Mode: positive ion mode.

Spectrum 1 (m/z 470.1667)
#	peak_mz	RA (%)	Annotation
1	117.065	9
2	122.072	11
3	147.045	26	C9H7O2+
4	162.056	73	C9H8NO2+
5	177.056	20	C10H9O3+
6	189.044	10
7	247.117	8	C11H19O6+
8	271.055	15
9	288.056	16	C7H14NO11+
10	289.057	26	C11H13O9+
11	305.036	11
12	308.145	9
13	324.110	27	C15H18NO7+
14	428.091	11
15	444.072	9
16	447.133	11
17	447.535	9
18	450.183	12
19	467.194	100
20	468.154	18
21	468.196	27
22	470.165	47	C21H28NO11+ precursor
Assignment: Best ion formula, uncertain: C21H28NO11+. Another ion of the same compound would help confirm this. RT 90 s.

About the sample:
Species: Citrus sinensis
Mass spectrometer: maXis 4G
Preparation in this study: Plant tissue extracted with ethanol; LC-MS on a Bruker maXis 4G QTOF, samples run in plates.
Sample metadata: hlb disease rating: 2.5; material: Roots; strain: Parson Brown; genotype: rootstock: Sour Orange; health: Survivor
Data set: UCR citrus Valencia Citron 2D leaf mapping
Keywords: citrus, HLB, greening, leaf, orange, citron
